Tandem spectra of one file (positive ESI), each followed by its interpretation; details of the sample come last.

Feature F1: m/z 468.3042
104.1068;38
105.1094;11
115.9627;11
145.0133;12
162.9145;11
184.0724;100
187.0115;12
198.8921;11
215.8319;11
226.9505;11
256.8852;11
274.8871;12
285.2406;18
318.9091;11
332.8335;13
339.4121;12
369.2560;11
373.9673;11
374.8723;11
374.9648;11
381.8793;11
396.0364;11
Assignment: Best ion formula, uncertain: C22H47NO7P+. Observed at 473 s.

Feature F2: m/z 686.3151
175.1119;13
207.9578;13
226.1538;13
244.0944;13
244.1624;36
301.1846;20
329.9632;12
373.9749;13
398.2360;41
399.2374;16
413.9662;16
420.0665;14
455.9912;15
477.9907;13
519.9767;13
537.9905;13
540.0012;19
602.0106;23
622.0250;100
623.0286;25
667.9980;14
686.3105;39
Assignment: The ion is C29H48N7O10S+. This scan alone may not settle the call. Some main peaks are unassigned, so the spectrum may be mixed. Observed at 139 s.

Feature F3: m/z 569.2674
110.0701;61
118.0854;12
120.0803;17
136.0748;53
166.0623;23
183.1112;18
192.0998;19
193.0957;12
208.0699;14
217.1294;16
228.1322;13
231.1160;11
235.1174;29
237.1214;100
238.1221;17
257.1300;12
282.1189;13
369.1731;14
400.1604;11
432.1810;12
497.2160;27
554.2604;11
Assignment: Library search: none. No formula scored well. By mass alone: 120.0803 C8H10N+, 118.0854 C5H12NO2+. Observed at 274 s.

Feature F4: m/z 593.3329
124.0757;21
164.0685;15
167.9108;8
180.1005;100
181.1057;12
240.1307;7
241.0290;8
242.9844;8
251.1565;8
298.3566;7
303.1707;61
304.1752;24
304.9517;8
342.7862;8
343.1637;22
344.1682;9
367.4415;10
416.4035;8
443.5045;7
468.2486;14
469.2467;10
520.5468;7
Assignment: Ion C33H45N4O6+, likely [M+H]+ of C33H44N4O6; structure open. Estimated probability 0.89. Observed at 420 s.
Candidates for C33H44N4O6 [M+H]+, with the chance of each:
- 0.47 Urobilinogen, CCC1=C(C)C(Cc2[nH]c(Cc3[nH]c(CC4NC(=O)C(C)=C4CC)c(C)c3CCC(=O)O)c(CCC(=O)O)c2C)NC1=O
- 0.04 CCC1=C(C)C(Cc2[nH]c(Cc3[nH]c(C=C4NC(=O)C(C)C4CC)c(C)c3CCC(=O)O)c(CCC(=O)O)c2C)NC1=O
- 0.04 CCC1=C(C)C(Cc2[nH]c(Cc3[nH]c(CC4NC(=O)C(CC)=C4C)c(C)c3CCC(=O)O)c(CCC(=O)O)c2C)NC1=O
- 0.45 not listed

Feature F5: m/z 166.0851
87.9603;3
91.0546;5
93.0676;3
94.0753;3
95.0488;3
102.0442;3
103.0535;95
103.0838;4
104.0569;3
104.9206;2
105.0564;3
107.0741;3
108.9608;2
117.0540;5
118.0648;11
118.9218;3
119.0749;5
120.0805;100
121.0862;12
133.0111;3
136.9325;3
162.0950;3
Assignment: [M+H]+ of C9H11NO2; best candidate, uncertain: Phenylalanine, NC(Cc1ccccc1)C(=O)O. Estimated probability 0.64. Observed at 30 s.
Candidates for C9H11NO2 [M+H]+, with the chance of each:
- 0.64 Phenylalanine, NC(Cc1ccccc1)C(=O)O
- 0.36 not listed

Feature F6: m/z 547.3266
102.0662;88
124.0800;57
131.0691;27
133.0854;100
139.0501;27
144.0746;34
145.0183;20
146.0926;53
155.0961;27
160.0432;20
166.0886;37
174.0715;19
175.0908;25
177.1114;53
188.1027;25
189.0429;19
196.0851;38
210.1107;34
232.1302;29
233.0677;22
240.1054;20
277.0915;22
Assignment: [M+H]+ of C24H50O13; best candidate, uncertain: dodecaethylene glycol, OCCOCCOCCOCCOCCOCCOCCOCCOCCOCCOCCOCCO. Observed at 372 s.

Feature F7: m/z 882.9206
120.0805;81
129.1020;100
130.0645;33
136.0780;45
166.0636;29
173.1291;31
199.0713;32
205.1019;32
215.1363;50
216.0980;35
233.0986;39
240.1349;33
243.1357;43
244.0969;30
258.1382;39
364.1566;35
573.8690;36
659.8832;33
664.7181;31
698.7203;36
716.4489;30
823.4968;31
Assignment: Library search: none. No formula scored well. By mass alone: 130.0645 C9H8N+, 120.0805 C8H10N+. Observed at 428 s.

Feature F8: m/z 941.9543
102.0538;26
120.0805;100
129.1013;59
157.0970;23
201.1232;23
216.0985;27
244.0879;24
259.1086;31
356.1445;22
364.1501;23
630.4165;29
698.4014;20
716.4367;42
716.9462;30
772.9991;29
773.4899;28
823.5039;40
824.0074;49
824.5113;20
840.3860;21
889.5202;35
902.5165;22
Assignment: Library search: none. No formula scored well. By mass alone: 120.0805 C8H10N+, 102.0538 C4H8NO2+. Observed at 414 s.

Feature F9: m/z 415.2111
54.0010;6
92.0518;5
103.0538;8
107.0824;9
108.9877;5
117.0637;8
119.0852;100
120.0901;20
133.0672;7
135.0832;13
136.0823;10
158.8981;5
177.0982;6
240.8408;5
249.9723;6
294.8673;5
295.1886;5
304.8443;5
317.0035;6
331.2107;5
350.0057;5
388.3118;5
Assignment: Assigned ions: 295.1886 C17H27O4+, 119.0852 C9H11+, 103.0538 C8H7+. Ion C24H31O6+, likely [M+H]+ of C24H30O6; structure open. Estimated probability 0.70. Observed at 465 s.

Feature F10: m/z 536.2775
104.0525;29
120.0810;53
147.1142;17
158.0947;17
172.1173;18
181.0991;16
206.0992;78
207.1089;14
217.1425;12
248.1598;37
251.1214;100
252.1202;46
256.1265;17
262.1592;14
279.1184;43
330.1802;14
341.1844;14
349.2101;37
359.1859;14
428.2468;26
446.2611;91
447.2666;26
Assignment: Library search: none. No formula scored well. By mass alone: 172.1173 C6H14N5O+, 120.0810 C8H10N+. Observed at 282 s.

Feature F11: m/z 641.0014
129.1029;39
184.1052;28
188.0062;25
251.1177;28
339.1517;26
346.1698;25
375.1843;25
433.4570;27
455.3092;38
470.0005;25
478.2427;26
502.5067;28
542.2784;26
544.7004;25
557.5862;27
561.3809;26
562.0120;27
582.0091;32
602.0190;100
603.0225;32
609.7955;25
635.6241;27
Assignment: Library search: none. No formula scored well. By mass alone: 129.1029 C6H13N2O+. Observed at 324 s.

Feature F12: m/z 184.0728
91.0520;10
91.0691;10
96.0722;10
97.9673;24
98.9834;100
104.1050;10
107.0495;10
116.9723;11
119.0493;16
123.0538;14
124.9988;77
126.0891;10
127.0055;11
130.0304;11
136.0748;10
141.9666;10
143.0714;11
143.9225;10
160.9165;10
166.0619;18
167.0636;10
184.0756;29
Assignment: Best ion formula, uncertain: C5H15NO4P+. Estimated probability 0.84. Observed at 20 s.

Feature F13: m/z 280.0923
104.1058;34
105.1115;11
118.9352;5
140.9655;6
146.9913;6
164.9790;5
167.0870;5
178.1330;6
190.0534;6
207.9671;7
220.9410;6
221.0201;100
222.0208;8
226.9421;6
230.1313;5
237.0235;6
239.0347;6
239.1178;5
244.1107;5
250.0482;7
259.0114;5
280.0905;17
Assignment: Best ion formula, uncertain: C8H20NNaO6P+. Observed at 16 s.

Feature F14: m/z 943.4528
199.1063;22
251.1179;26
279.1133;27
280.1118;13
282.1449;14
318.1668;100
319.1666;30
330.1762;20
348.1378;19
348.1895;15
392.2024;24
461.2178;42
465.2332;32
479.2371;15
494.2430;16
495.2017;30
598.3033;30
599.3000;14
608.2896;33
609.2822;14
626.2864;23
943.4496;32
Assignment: Best ion formula, uncertain: C45H67N8O12S+. Estimated probability 0.62. Observed at 310 s.

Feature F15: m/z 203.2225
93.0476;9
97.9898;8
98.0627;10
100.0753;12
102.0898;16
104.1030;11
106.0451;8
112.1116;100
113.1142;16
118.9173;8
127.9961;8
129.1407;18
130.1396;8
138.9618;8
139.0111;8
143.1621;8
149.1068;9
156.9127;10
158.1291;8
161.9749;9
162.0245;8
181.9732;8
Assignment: Best ion formula, uncertain: C10H27N4+. Some main peaks are unassigned, so the spectrum may be mixed. Observed at 16 s.

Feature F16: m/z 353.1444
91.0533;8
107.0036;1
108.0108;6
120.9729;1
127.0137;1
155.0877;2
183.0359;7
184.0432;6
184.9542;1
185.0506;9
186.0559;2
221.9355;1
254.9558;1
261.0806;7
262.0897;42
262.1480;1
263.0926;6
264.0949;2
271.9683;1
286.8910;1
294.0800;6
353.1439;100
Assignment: [M]+ of C25H22P; best candidate, uncertain: Benzyltriphenylphosphonium, c1ccc(C[P+](c2ccccc2)(c2ccccc2)c2ccccc2)cc1. Class: Benzene and substituted derivatives. Estimated probability 0.59. Observed at 389 s.
Candidates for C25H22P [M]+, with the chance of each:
- 0.59 Benzyltriphenylphosphonium, c1ccc(C[P+](c2ccccc2)(c2ccccc2)c2ccccc2)cc1
- 0.41 not listed

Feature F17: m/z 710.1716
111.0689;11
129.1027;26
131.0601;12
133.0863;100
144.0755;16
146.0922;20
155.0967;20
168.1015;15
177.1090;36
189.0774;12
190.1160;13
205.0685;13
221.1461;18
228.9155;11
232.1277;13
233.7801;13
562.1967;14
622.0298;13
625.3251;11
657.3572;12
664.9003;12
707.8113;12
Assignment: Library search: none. No formula scored well. By mass alone: 144.0755 C5H10N3O2+, 129.1027 C6H13N2O+. Observed at 362 s.

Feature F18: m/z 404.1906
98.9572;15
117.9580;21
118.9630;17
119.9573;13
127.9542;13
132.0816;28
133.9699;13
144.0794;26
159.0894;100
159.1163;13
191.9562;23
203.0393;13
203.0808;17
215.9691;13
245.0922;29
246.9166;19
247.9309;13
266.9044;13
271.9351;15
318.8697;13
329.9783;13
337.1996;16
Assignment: Best ion formula, uncertain: C19H26N5O5+. This scan alone may not settle the call. Some main peaks are unassigned, so the spectrum may be mixed. Observed at 128 s.

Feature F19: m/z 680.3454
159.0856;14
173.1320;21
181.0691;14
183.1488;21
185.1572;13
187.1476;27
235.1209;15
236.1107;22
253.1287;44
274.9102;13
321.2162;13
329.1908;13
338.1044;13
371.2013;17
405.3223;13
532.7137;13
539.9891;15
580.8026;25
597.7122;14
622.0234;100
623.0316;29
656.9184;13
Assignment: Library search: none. No formula scored well. By mass alone: 173.1320 C13H17+. Observed at 263 s.

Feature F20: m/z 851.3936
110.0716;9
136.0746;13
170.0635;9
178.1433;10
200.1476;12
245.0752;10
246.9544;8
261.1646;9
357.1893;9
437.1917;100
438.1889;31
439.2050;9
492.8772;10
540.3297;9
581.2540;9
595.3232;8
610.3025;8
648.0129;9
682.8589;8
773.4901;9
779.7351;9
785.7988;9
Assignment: Best ion formula, uncertain: C48H60NaO12+. This scan alone may not settle the call. Estimated probability 0.71. Observed at 467 s.

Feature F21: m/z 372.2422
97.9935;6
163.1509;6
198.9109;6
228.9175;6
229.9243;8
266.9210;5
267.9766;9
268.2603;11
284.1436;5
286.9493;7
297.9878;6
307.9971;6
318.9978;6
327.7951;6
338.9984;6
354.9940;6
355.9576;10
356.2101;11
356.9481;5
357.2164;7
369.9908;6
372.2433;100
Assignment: The ion is C25H30N3+. This scan alone may not settle the call. Observed at 466 s.

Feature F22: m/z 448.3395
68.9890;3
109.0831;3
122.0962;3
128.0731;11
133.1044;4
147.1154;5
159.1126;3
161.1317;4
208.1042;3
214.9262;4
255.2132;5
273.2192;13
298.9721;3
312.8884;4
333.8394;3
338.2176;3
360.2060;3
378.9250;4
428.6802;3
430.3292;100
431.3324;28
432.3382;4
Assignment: The ion is C27H46NO4+. This scan alone may not settle the call. Estimated probability 0.98. Observed at 326 s.

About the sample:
Organism or sample type: Homo sapiens
MS platform: maXis
Run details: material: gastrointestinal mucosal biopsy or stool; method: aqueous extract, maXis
Data set: Human dataset
